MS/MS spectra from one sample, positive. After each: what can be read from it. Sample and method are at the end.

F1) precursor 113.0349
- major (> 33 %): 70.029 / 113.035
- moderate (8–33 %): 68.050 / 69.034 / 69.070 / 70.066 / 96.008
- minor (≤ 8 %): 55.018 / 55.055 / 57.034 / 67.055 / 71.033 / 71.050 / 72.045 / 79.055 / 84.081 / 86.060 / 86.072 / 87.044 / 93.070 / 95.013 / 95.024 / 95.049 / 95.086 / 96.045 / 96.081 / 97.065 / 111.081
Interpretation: Likely Uracil, O=c1cc[nH]c(=O)[nH]1 (C4H4N2O2, [M+H]+). Class: Diazines. Estimated probability 0.71. Elutes at 0.0 min.
Fragment ions: 113.035 C4H5N2O2+ precursor; 96.008 C4H2NO2+ (NH3 lost); 95.024 C4H3N2O+ (H2O lost); 70.029 C3H4NO+ (HNCO lost); 57.034 C3H5O+ (CN2O lost); 55.018 C3H3O+ (CH2N2O lost)
Candidates for C4H4N2O2 [M+H]+, with the chance of each: Uracil, O=c1cc[nH]c(=O)[nH]1: 71%; other: 29%

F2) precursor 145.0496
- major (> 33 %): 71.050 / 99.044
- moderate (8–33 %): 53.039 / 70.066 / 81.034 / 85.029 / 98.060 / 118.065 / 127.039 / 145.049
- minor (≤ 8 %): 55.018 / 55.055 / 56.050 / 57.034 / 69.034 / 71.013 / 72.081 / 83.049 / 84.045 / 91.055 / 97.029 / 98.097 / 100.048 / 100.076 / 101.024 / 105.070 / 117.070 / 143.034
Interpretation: Precursor loses H2O to 127.039, CH2O2 to 99.044, CH2O2 + H2O to 81.034, C2H2O3 to 71.050. Small ions: 91.055 C7H7+, 85.029 C4H5O2+, 81.034 C5H5O+, 71.050 C4H7O+, 57.034 C3H5O+, 55.018 C3H3O+, 53.039 C4H5+. No confident formula. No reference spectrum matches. Elutes at 0.2 min.

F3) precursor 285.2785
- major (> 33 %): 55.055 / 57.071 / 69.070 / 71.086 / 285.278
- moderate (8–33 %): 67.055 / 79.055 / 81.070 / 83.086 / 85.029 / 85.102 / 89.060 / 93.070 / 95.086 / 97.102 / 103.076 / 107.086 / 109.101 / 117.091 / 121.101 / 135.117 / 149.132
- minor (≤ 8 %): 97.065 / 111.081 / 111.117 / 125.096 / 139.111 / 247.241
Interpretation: [M+H]+ of C18H36O2; a weak lead is stearic acid, CCCCCCCCCCCCCCCCCC(=O)O or something close to it. Class: Fatty Acyls. Estimated probability 0.51. Elutes at 0.2 min.
Fragment ions: 285.278 C18H37O2+ precursor; 149.132 C11H17+; 139.111 C9H15O+; 135.117 C10H15+; 125.096 C8H13O+; 121.101 C9H13+; 117.091 C6H13O2+; 111.117 C8H15+; 111.081 C7H11O+; 109.101 C8H13+; 107.086 C8H11+; 103.076 C5H11O2+; 97.102 C7H13+; 97.065 C6H9O+; 95.086 C7H11+; 93.070 C7H9+; 85.102 C6H13+; 83.086 C6H11+; 81.070 C6H9+; 79.055 C6H7+; 71.086 C5H11+; 69.070 C5H9+; 67.055 C5H7+; 57.071 C4H9+; 55.055 C4H7+
Candidates for C18H36O2 [M+H]+, with the chance of each: stearic acid, CCCCCCCCCCCCCCCCCC(=O)O: 51%; ethyl hexadecanoate, CCCCCCCCCCCCCCCC(=O)OCC: 6%; other: 43%

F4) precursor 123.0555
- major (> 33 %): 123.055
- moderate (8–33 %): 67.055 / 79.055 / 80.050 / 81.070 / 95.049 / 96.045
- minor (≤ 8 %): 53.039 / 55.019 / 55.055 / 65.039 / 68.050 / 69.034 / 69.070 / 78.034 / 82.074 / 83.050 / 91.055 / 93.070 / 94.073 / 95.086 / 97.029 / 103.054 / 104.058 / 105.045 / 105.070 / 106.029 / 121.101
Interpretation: Composition C6H7N2O+; not identified further. Elutes at 0.2 min.

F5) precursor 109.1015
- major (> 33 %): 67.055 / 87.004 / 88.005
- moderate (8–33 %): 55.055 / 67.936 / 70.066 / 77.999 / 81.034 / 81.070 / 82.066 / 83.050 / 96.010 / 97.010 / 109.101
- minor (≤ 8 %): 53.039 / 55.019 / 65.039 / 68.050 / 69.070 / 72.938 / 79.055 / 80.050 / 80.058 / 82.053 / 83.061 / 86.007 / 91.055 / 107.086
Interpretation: Precursor loses C2H4 to 81.070, C3H6 to 67.055. Small ions: 81.070 C6H9+, 79.055 C6H7+, 67.055 C5H7+, 65.039 C5H5+, 55.055 C4H7+, 53.039 C4H5+. No confident formula. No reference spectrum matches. Elutes at 0.2 min.

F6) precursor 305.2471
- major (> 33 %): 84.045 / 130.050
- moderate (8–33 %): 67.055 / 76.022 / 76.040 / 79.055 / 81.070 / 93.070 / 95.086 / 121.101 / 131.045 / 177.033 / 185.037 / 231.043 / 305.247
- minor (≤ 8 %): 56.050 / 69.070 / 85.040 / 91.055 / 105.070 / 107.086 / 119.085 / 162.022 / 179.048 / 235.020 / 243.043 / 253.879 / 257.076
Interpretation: Tentative composition C20H33O2+. Much of the strong signal is not assigned to this ion. Elutes at 0.2 min.

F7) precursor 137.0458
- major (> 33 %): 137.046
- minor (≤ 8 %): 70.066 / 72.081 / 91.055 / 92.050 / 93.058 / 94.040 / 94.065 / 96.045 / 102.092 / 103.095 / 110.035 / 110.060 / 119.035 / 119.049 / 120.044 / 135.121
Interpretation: C5H5N4O+; most likely C5H4N4O as [M+H]+. No structure assigned. Elutes at 0.3 min.

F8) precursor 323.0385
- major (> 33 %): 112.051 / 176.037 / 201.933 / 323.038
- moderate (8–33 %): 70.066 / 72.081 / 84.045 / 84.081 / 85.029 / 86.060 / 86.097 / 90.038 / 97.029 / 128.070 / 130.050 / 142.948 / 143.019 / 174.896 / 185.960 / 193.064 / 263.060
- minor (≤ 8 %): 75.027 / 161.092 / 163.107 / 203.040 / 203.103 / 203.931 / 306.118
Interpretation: Small ions: 130.050 C5H8NO3+, 112.051 C4H6N3O+, 86.097 C5H12N+, 86.060 C4H8NO+, 85.029 C4H5O2+, 84.081 C5H10N+, 84.045 C4H6NO+, 72.081 C4H10N+, 70.066 C4H8N+. Commonly read as 84.081 (lysine or pipecolate immonium), 84.045 (glutamate or glutamine fragment), 70.066 (proline immonium), though other structures fit. No confident formula. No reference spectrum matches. Elutes at 0.4 min.

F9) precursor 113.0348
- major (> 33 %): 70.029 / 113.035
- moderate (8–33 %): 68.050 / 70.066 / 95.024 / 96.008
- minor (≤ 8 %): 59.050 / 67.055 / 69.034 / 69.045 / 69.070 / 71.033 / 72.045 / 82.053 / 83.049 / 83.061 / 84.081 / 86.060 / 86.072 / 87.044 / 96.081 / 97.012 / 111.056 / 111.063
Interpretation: [M+H]+ of C4H4N2O2; best candidate, uncertain: Uracil, O=c1cc[nH]c(=O)[nH]1. Estimated probability 0.55. Elutes at 0.4 min.
Fragment ions: 113.035 C4H5N2O2+ precursor; 96.008 C4H2NO2+ (NH3 lost); 95.024 C4H3N2O+ (H2O lost); 70.029 C3H4NO+ (HNCO lost); 69.045 C3H5N2+ (CO2 lost)
Candidates for C4H4N2O2 [M+H]+, with the chance of each: Uracil, O=c1cc[nH]c(=O)[nH]1: 55%; other: 45%

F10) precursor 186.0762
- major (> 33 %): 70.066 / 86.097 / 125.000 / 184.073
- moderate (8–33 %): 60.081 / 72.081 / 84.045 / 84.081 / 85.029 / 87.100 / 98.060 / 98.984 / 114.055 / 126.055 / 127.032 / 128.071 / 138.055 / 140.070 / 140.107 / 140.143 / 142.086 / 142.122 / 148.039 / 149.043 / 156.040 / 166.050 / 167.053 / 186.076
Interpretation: Precursor loses CH2O2 to 140.070, C2H4O2 to 126.055. Small ions: 114.055 C5H8NO2+, 98.060 C5H8NO+, 85.029 C4H5O2+, 84.081 C5H10N+, 84.045 C4H6NO+, 72.081 C4H10N+, 70.066 C4H8N+, 60.081 C3H10N+. Commonly read as 85.029 (the acylcarnitine marker), 84.045 (glutamate or glutamine fragment), 70.066 (proline immonium), though other structures fit. No confident formula. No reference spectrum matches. Elutes at 0.5 min.

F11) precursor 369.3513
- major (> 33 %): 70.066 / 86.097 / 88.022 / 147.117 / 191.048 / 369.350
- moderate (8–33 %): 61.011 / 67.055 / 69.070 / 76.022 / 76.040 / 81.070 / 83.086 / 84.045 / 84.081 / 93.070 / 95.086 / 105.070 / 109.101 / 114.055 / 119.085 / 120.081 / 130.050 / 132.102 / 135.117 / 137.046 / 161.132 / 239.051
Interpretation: Small ions: 161.132 C12H17+, 147.117 C11H15+, 135.117 C10H15+, 130.050 C5H8NO3+, 120.081 C8H10N+, 119.085 C9H11+, 114.055 C5H8NO2+, 109.101 C8H13+, 105.070 C8H9+, 95.086 C7H11+, 93.070 C7H9+, 86.097 C5H12N+, 84.081 C5H10N+, 84.045 C4H6NO+, 83.086 C6H11+, 81.070 C6H9+, 76.040 C2H6NO2+, 70.066 C4H8N+, 69.070 C5H9+, 67.055 C5H7+. Commonly read as 86.097 (leucine or isoleucine immonium), 84.081 (lysine or pipecolate immonium), 84.045 (glutamate or glutamine fragment), though other structures fit. No confident formula. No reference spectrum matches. Elutes at 0.5 min.

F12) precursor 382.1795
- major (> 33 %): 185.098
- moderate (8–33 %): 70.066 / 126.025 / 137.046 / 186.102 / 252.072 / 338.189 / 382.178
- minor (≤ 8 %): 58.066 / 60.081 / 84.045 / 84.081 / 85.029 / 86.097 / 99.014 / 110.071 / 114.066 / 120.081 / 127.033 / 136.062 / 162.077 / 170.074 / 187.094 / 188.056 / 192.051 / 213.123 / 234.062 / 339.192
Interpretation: Reads as metal adduct ion. Estimated probability 0.53. Elutes at 0.5 min.

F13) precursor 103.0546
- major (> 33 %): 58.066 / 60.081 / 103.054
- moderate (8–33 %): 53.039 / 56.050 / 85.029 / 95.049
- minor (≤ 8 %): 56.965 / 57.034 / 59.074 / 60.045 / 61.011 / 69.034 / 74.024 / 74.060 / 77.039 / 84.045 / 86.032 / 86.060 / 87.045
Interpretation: Tentative composition C8H7+. This spectrum alone may not be enough to confirm it. Much of the strong signal is not assigned to this ion. Elutes at 0.5 min.

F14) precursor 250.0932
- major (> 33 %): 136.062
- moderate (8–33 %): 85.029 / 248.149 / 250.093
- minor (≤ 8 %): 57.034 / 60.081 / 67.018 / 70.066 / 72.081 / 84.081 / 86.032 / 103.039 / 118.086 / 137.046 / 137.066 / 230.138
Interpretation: C10H12N5O3+; most likely C10H11N5O3 as [M+H]+. No structure assigned. This scan alone may not settle the call. Estimated probability 0.78. Elutes at 0.5 min.
Fragment ions: 250.093 C10H12N5O3+ precursor; 137.046 C5H5N4O+; 136.062 C5H6N5+; 85.029 C4H5O2+

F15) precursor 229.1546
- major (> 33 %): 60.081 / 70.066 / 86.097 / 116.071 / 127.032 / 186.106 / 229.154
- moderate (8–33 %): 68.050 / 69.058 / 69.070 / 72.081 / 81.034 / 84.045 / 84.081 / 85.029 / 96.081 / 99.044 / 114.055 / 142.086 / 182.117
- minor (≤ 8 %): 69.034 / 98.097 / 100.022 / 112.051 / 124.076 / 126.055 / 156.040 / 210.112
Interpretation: C11H21N2O3+; most likely C11H20N2O3 as [M+H]+. No structure assigned. Class: Carboxylic acids and derivatives. Estimated probability 0.93. Elutes at 0.5 min.
Fragment ions: 229.154 C11H21N2O3+ precursor; 182.117 C10H16NO2+ (CH5NO lost); 142.086 C7H12NO2+ (C4H9NO lost); 126.055 C6H8NO2+; 124.076 C7H10NO+; 116.071 C5H10NO2+; 114.055 C5H8NO2+; 99.044 C5H7O2+; 98.097 C6H12N+; 96.081 C6H10N+; 86.097 C5H12N+; 85.029 C4H5O2+; 84.081 C5H10N+; 84.045 C4H6NO+; 81.034 C5H5O+; 72.081 C4H10N+; 70.066 C4H8N+; 69.070 C5H9+; 69.034 C4H5O+; 68.050 C4H6N+; 60.081 C3H10N+
Candidates for C11H20N2O3 [M+H]+, with the chance of each: H-Ile-Pro-OH, CCC(C)C(N)C(=O)N1CCCC1C(=O)O: 14%; Leucylproline, CC(C)CC(N)C(=O)N1CCCC1C(=O)O: 9%; other: 77%

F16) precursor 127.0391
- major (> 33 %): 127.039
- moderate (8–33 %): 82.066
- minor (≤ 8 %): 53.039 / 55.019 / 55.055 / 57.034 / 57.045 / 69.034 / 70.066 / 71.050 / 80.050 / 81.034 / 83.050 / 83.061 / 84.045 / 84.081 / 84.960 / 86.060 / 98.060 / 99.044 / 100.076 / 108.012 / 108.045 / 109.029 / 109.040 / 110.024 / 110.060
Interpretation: Tentative composition C6H7O3+. Elutes at 0.6 min.

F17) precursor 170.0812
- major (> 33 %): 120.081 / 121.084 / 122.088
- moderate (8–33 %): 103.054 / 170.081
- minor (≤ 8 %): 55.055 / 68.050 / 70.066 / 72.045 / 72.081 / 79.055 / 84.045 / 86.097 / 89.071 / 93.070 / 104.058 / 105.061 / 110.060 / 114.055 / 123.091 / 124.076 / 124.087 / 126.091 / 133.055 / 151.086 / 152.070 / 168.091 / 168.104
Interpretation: Composition C8H12NO3+; not identified further. This scan alone may not settle the call. Much of the strong signal is not assigned to this ion. Elutes at 0.6 min.

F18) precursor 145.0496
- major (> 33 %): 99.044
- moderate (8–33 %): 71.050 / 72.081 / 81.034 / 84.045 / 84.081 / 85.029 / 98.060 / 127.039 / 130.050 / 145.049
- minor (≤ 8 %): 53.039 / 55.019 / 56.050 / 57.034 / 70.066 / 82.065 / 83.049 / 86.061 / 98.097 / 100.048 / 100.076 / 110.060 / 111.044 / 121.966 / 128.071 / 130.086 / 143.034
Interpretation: Precursor loses H2O to 127.039, CH2O2 to 99.044, CH2O2 + H2O to 81.034, C2H2O3 to 71.050. Small ions: 85.029 C4H5O2+, 84.045 C4H6NO+, 81.034 C5H5O+, 71.050 C4H7O+, 57.034 C3H5O+, 53.039 C4H5+. Commonly read as 84.045 (glutamate or glutamine fragment), though other structures fit. No confident formula. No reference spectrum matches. Elutes at 0.6 min.

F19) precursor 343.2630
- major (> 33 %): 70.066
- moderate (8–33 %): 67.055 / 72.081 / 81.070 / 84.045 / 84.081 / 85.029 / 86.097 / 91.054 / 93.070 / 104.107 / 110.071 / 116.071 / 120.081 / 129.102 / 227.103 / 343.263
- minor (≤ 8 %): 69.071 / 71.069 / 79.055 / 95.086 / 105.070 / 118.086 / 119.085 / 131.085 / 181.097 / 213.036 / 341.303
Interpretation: Small ions: 131.085 C10H11+, 120.081 C8H10N+, 119.085 C9H11+, 118.086 C5H12NO2+, 116.071 C5H10NO2+, 105.070 C8H9+, 104.107 C5H14NO+, 95.086 C7H11+, 93.070 C7H9+, 91.054 C7H7+, 86.097 C5H12N+, 85.029 C4H5O2+, 84.081 C5H10N+, 84.045 C4H6NO+, 81.070 C6H9+, 79.055 C6H7+, 72.081 C4H10N+, 70.066 C4H8N+, 69.071 C5H9+, 67.055 C5H7+. Commonly read as 86.097 (leucine or isoleucine immonium), 84.081 (lysine or pipecolate immonium), 84.045 (glutamate or glutamine fragment), though other structures fit. No confident formula. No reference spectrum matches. Elutes at 0.6 min.

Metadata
Source: Mus musculus
Acquired on: Q Exactive Plus
Preparation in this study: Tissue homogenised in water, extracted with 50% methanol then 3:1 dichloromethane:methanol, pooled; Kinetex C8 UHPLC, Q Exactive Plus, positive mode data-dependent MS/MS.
Health: acute Chagas disease
Strain: C3H/HeJ
Material: liver
Time: 17 days after infection
Method: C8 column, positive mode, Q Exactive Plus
Treatment: infected, vehicle (water)
Study: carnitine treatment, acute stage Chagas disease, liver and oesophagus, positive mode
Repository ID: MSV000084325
